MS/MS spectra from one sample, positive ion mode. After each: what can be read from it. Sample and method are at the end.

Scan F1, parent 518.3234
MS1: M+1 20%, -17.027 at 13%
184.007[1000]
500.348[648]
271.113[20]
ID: Ion formula probably C26H49NO7P+. RT 4509 s. CE 35.

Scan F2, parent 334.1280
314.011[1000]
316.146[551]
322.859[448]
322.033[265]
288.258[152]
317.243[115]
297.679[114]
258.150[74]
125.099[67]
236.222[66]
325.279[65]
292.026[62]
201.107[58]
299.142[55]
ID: Composition C17H20NO6+; not identified further. Another ion of the same compound would help confirm this. Some main peaks are unassigned, so the spectrum may be mixed. The spectrum may be mixed. RT 4527 s. CE 35.

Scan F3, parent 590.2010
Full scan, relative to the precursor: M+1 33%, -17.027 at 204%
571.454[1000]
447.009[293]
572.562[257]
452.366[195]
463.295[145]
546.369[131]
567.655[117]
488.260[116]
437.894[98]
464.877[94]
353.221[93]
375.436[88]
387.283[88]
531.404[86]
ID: Ion formula probably C32H32NO10+. Another ion of the same compound would help confirm this. Some main peaks are unassigned, so the spectrum may be mixed. RT 4535 s. CE 35.

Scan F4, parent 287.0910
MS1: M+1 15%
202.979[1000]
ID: Composition C16H15O5+; not identified further. This scan alone may not settle the call. Some main peaks are unassigned, so the spectrum may be mixed. RT 4517 s. CE 35.

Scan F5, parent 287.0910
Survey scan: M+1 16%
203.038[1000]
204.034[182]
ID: Composition C16H15O5+; not identified further. This scan alone may not settle the call. Some main peaks are unassigned, so the spectrum may be mixed. RT 4523 s. CE 35.

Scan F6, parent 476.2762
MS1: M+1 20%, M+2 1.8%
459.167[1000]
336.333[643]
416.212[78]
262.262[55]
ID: Composition C23H43NO7P+; not identified further. This scan alone may not settle the call. Some main peaks are unassigned, so the spectrum may be mixed. RT 4487 s. CE 35.

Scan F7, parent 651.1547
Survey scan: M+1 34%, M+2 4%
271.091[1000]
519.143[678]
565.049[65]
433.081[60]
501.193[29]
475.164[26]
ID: Composition C29H31O17+; not identified further. This scan alone may not settle the call. Some main peaks are unassigned, so the spectrum may be mixed. RT 4496 s. CE 35.

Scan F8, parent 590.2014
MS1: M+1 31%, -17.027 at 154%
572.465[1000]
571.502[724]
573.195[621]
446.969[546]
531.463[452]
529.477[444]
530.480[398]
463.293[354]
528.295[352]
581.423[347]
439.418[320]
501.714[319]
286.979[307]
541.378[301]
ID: Composition C32H32NO10+; not identified further. Another ion of the same compound would help confirm this. Some main peaks are unassigned, so the spectrum may be mixed. RT 4533 s. CE 35.

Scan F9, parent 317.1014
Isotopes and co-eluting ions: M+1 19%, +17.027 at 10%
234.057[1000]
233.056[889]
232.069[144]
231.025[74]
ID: Composition C17H17O6+; not identified further. This scan alone may not settle the call. Some main peaks are unassigned, so the spectrum may be mixed. RT 4528 s. CE 35.

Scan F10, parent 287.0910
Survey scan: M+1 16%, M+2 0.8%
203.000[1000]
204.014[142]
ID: Composition C16H15O5+; not identified further. This scan alone may not settle the call. Some main peaks are unassigned, so the spectrum may be mixed. RT 4525 s. CE 35.

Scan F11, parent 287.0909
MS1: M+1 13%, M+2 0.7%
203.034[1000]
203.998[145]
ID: Ion formula probably C16H15O5+. Class: Coumarins and derivatives. RT 4527 s. CE 35.
Fragment ions: 203.034 = C11H7O4+ (loss of C5H8O)
Candidates for C16H14O5 [M+H]+, with the chance of each: Oxypeucedanin, CC1(C)OC1COc1c2ccoc2cc2oc(=O)ccc12 (0.26); other (0.74)

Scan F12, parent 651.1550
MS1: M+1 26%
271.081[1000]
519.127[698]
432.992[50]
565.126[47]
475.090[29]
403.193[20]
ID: Composition C29H31O17+; not identified further. This scan alone may not settle the call. RT 4494 s. CE 35.
Fragment ions: 519.127 = C28H23O10+; 271.081 = C12H15O7+

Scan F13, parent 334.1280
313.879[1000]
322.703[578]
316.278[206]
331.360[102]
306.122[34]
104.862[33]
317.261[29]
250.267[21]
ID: Composition C17H20NO6+; not identified further. Another ion of the same compound would help confirm this. Some main peaks are unassigned, so the spectrum may be mixed. The spectrum may be mixed. RT 4529 s. CE 35.

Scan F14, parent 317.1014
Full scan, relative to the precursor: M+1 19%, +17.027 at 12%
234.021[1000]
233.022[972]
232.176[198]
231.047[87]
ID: Composition C17H17O6+; not identified further. This scan alone may not settle the call. Some main peaks are unassigned, so the spectrum may be mixed. RT 4525 s. CE 35.

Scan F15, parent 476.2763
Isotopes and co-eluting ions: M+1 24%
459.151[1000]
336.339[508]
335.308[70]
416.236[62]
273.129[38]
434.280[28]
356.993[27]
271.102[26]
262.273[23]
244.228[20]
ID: Composition C23H43NO7P+; not identified further. This scan alone may not settle the call. Some main peaks are unassigned, so the spectrum may be mixed. RT 4486 s. CE 35.

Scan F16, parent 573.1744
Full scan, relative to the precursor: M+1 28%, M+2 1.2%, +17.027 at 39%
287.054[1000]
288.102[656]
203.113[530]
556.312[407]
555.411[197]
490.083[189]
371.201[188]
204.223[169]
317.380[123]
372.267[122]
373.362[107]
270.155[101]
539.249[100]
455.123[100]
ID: Composition C32H29O10+; not identified further. Another ion of the same compound would help confirm this. Some main peaks are unassigned, so the spectrum may be mixed. RT 4538 s. CE 35.

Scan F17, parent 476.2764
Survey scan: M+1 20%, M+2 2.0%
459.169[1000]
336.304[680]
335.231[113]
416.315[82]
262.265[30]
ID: Composition C23H43NO7P+; not identified further. This scan alone may not settle the call. Some main peaks are unassigned, so the spectrum may be mixed. RT 4489 s. CE 35.

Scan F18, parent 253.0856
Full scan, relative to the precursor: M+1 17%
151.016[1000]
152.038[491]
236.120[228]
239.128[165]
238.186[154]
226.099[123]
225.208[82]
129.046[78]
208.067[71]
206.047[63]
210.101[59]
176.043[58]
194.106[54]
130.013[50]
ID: Composition C16H13O3+; not identified further. This scan alone may not settle the call. RT 4502 s. CE 35.

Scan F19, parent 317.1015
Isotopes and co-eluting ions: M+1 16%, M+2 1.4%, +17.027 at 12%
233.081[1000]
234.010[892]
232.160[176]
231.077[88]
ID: Composition C17H17O6+; not identified further. This scan alone may not settle the call. Some main peaks are unassigned, so the spectrum may be mixed. RT 4527 s. CE 35.

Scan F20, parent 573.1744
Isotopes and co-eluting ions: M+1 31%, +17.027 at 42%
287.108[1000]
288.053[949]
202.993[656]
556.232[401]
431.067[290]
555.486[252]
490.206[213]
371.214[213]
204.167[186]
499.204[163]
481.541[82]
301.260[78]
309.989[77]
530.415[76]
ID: Composition C32H29O10+; not identified further. Another ion of the same compound would help confirm this. Some main peaks are unassigned, so the spectrum may be mixed. RT 4539 s. CE 35.

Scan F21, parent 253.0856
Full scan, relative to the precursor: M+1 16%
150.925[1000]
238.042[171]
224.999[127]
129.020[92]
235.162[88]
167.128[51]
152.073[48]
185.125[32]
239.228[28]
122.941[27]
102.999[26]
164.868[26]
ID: Composition C16H13O3+; not identified further. This scan alone may not settle the call. Some main peaks are unassigned, so the spectrum may be mixed. RT 4497 s. CE 35.

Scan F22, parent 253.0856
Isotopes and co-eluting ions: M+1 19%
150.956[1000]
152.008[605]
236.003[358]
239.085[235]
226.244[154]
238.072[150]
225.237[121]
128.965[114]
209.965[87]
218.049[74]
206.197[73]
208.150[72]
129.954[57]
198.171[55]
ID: Composition C16H13O3+; not identified further. This scan alone may not settle the call. RT 4505 s. CE 35.

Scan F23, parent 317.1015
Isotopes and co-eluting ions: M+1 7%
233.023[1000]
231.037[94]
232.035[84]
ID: Composition C17H17O6+; not identified further. This scan alone may not settle the call. RT 4515 s. CE 35.

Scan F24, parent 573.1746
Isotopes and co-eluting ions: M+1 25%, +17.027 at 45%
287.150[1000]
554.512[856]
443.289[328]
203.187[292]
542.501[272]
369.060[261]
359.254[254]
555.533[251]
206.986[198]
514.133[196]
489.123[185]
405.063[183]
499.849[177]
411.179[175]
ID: Ion formula probably C32H29O10+. Another ion of the same compound would help confirm this. Some main peaks are unassigned, so the spectrum may be mixed. RT 4531 s. CE 35.

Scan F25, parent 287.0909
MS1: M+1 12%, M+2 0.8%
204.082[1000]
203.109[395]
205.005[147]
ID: Composition C16H15O5+; not identified further. This scan alone may not settle the call. Some main peaks are unassigned, so the spectrum may be mixed. RT 4537 s. CE 35.

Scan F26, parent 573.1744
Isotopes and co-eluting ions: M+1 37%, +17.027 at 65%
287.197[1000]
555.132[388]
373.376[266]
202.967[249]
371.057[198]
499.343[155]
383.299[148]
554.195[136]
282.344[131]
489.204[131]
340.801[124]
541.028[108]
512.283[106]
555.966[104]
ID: Composition C32H29O10+; not identified further. Another ion of the same compound would help confirm this. Some main peaks are unassigned, so the spectrum may be mixed. RT 4533 s. CE 35.

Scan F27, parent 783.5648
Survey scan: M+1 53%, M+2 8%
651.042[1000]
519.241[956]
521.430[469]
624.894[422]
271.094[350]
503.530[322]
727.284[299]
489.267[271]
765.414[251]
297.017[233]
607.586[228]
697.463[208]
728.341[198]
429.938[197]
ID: Ion formula probably C43H80N2O8P+. Some main peaks are unassigned, so the spectrum may be mixed. RT 4519 s. CE 35.

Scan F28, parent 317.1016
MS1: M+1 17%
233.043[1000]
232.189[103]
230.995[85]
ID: Composition C17H17O6+; not identified further. This scan alone may not settle the call. RT 4517 s. CE 35.

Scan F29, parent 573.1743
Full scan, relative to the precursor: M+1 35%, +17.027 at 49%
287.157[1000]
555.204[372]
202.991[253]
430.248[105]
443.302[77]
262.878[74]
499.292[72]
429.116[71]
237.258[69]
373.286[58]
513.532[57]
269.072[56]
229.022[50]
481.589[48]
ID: Composition C32H29O10+; not identified further. Another ion of the same compound would help confirm this. Some main peaks are unassigned, so the spectrum may be mixed. RT 4534 s. CE 35.

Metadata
Listed for the study as a whole: Petroselinum crispum, blank sample
Acquired on: LTQ-FT (Thermo Fisher Scientific)
This injection: cultivar: Paramount; treatment: greenhouse grown, 34S labeled; tissue: shoot; organism: Petroselinum crispum
Project: LC-MS analysis of parsley
Accession: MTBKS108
